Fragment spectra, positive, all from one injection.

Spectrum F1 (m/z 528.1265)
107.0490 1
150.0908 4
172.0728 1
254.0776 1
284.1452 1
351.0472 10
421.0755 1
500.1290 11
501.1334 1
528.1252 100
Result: Tentative formulas, best first: C27H23NNaO9+, score 0.09. RT = 4.6 min

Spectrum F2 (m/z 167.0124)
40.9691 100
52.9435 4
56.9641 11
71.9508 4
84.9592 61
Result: Likely inorganic or metal-containing ion. (p = 0.80). RT = 13.5 min

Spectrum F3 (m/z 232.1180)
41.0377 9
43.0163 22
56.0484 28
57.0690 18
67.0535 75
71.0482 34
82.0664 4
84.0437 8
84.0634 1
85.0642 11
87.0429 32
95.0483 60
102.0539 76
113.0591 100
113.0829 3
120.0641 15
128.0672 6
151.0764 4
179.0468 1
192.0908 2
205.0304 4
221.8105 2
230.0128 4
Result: Ion C10H18NO5+, likely [M+H]+ of C10H17NO5; structure open. (p = 0.90). RT = 2.3 min.
Possible structures for C10H17NO5 [M+H]+ (probability): CC(=CC(=O)N(O)CCCC(=O)O)CCO (in silico) 18%; none of these 82%
Annotated peaks: 113.0591 C6H9O2+; 102.0539 C4H8NO2+; 95.0483 C6H7O+; 87.0429 C4H7O2+; 85.0642 C5H9O+; 84.0437 C4H6NO+; 71.0482 C4H7O+; 67.0535 C5H7+; 57.0690 C4H9+; 56.0484 C3H6N+; 41.0377 C3H5+

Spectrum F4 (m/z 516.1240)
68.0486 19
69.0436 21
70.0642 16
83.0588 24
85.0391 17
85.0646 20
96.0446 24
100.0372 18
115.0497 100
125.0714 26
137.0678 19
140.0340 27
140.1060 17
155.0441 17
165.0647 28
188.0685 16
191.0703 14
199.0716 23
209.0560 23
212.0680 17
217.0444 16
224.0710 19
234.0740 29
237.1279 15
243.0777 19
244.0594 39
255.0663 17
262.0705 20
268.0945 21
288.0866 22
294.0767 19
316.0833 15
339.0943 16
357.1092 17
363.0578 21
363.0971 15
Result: Fragments with one fitting formula: 140.0340 C6H6NO3+, 125.0714 C6H9N2O+, 115.0497 C4H7N2O2+, 96.0446 C5H6NO+, 85.0391 C3H5N2O+, 70.0642 C4H8N+, 69.0436 C3H5N2+. Often a marker: 70.0642 (proline immonium); isomers are possible. RT = 2.3 min

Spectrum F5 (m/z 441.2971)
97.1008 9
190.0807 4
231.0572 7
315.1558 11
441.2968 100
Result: Ion C26H42NaO4+, likely [M+Na]+ of C26H42O4; structure open. Likely class: Benzene and substituted derivatives. (p = 0.77). RT = 10.6 min.
Possible structures for C26H42O4 [M+Na]+ (probability): Diisononyl phthalate, CC(C)CCCCCCOC(=O)c1ccccc1C(=O)OCCCCCCC(C)C 30%; Bis(3,5,5-trimethylhexyl) phthalate, CC(CCOC(=O)c1ccccc1C(=O)OCCC(C)CC(C)(C)C)CC(C)(C)C 6%; bis(2,5-dimethylheptyl) benzene-1,2-dicarboxylate, CCC(C)CCC(C)COC(=O)c1ccccc1C(=O)OCC(C)CCC(C)CC 6%; bis(2-methyloctyl) benzene-1,2-dicarboxylate, CCCCCCC(C)COC(=O)c1ccccc1C(=O)OCC(C)CCCCCC 4%; bis(2-ethylheptyl) benzene-1,2-dicarboxylate, CCCCCC(CC)COC(=O)c1ccccc1C(=O)OCC(CC)CCCCC 4%; none of these 50%
Annotated peaks: 441.2968 C26H42NaO4+ precursor; 315.1558 C17H24NaO4+; 97.1008 C7H13+

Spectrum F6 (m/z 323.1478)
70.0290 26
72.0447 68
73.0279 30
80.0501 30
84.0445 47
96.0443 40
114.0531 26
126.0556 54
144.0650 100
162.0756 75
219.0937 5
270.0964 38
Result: Possibly a dimer of the ion at 162.0756. Fragments with one fitting formula: 144.0650 C6H10NO3+, 126.0556 C6H8NO2+, 84.0445 C4H6NO+, 80.0501 C5H6N+, 73.0279 C3H5O2+, 72.0447 C3H6NO+, 70.0290 C3H4NO+. Often a marker: 84.0445 (glutamate or glutamine fragment); isomers are possible. RT = 1.0 min

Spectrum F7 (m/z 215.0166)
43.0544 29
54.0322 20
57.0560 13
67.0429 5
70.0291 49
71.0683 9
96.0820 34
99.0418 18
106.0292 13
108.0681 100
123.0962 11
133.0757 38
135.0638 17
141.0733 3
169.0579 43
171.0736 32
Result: Unknown. RT = 1.3 min

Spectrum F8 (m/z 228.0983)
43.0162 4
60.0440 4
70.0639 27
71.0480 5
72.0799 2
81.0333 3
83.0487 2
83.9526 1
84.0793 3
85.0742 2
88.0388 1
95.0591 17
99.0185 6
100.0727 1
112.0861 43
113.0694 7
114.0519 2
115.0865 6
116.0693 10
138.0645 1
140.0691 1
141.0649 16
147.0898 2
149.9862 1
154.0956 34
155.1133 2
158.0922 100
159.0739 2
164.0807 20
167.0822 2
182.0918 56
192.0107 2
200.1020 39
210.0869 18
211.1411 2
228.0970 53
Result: Neutral losses: H2O to 210.0869. Tentative formulas, best first: C9H14N3O4+, score 0.62. If right, neutral C9H13N3O4, [M+H]+. If C9H14N3O4+: main product ions: 210.0869 C9H12N3O3+, 200.1020 C8H14N3O3+, 182.0918 C8H12N3O2+, 164.0807 C8H10N3O+, 158.0922 C6H12N3O2+, 141.0649 C6H9N2O2+, 116.0693 C5H10NO2+, 115.0865 C5H11N2O+, 112.0861 C5H10N3+, 99.0185 C3H3N2O2+. RT = 1.4 min

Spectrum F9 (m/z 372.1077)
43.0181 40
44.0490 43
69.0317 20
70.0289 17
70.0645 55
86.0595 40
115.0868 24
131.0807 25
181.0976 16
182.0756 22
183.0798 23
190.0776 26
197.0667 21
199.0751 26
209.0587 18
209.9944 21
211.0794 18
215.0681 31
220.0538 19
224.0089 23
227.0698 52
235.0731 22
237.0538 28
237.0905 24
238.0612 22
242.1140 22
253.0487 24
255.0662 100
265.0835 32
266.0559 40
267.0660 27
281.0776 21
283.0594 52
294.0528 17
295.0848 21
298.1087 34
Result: Ion formula probably C19H18NO7+. (p = 0.55). RT = 2.9 min.
Annotated peaks: 298.1087 C17H16NO4+; 295.0848 C17H13NO4+•; 294.0528 C17H10O5+•; 283.0594 C16H11O5+; 267.0660 C16H11O4+; 266.0559 C16H10O4+•; 255.0662 C15H11O4+; 253.0487 C15H9O4+; 238.0612 C15H10O3+•; 237.0905 C16H13O2+; 237.0538 C15H9O3+; 227.0698 C14H11O3+; 209.0587 C14H9O2+; 199.0751 C13H11O2+; 197.0667 C9H11NO4+•; 190.0776 C15H10+•; 183.0798 C13H11O+; 86.0595 C4H8NO+; 70.0645 C4H8N+; 70.0289 C3H4NO+; 44.0490 C2H6N+; 43.0181 C2H3O+

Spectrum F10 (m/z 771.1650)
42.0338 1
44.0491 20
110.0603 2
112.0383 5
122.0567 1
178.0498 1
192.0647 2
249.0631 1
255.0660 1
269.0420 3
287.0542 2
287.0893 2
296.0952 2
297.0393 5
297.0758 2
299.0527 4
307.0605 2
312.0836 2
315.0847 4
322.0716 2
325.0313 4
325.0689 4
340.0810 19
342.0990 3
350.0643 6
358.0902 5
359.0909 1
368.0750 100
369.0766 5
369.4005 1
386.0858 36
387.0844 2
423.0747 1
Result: Ion formula probably C38H31N2O16+. (p = 0.51). RT = 3.0 min.
Annotated peaks: 386.0858 C19H16NO8+; 368.0750 C19H14NO7+; 358.0902 C18H16NO7+; 350.0643 C19H12NO6+; 340.0810 C18H14NO6+; 325.0689 C18H13O6+; 112.0383 C5H6NO2+; 44.0491 C2H6N+

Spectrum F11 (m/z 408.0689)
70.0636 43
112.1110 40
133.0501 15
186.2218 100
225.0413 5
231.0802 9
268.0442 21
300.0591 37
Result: Ion formula probably C19H15NNaO8+. This ion alone may not settle the call. RT = 3.1 min

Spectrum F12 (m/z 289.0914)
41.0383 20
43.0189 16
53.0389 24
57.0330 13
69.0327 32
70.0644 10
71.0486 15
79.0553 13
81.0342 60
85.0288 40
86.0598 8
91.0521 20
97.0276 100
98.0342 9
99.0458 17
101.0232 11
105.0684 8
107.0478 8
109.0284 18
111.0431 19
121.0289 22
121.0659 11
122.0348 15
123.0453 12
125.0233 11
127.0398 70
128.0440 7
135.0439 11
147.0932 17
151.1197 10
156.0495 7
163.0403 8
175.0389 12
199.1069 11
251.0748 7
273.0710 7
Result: Neutral losses: C6H10O5 to 127.0398, C6H12O6 to 109.0284. Fragments with one fitting formula: 127.0398 C6H7O3+, 101.0232 C4H5O3+, 98.0342 C3H4N3O+, 86.0598 C4H8NO+, 85.0288 C4H5O2+, 81.0342 C5H5O+, 70.0644 C4H8N+, 57.0330 C3H5O+, 53.0389 C4H5+, 41.0383 C3H5+. RT = 1.3 min

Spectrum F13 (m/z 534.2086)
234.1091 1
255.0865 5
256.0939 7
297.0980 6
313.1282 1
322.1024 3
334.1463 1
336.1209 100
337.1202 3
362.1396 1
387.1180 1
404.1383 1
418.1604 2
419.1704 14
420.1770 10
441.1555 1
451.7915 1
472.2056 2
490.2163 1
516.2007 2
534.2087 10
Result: Ion C28H33NNaO8+, likely [M+Na]+ of C28H33NO8; structure open. A better scan would help confirm this. (p = 0.71). RT = 4.5 min.
Annotated peaks: 534.2087 C28H33NNaO8+ precursor; 419.1704 C22H27O8+; 297.0980 C14H17O7+; 256.0939 C13H15NNaO3+; 255.0865 C12H15O6+

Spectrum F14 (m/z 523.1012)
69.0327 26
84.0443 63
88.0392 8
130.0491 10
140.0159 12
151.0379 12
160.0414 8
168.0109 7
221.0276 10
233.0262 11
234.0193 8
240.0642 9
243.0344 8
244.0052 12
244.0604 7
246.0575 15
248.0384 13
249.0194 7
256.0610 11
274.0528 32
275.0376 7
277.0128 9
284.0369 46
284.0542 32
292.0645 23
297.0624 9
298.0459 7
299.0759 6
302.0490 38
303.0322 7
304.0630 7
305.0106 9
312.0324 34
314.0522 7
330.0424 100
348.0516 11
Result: Fragments with one fitting formula: 130.0491 C5H8NO3+, 88.0392 C3H6NO2+, 84.0443 C4H6NO+. Often a marker: 84.0443 (glutamate or glutamine fragment); isomers are possible. Tentative formulas, best first: C22H23N2O11S+, score 0.08. RT = 2.7 min

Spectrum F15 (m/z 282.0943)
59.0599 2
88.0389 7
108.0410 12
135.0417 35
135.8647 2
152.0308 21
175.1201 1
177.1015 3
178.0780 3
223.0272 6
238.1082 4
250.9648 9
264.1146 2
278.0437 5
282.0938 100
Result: Ion formula probably C11H17NNaO6+. This ion alone may not settle the call. (p = 0.72). RT = 1.9 min.
Annotated peaks: 282.0938 C11H17NNaO6+ precursor; 152.0308 C5H7NNaO3+; 135.0417 C6H8NaO2+; 108.0410 C4H7NNaO+; 88.0389 C3H6NO2+

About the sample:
Source: Penicillium atrosanguineum
Acquired on: 6545 Q-TOF LC/MS
Preparation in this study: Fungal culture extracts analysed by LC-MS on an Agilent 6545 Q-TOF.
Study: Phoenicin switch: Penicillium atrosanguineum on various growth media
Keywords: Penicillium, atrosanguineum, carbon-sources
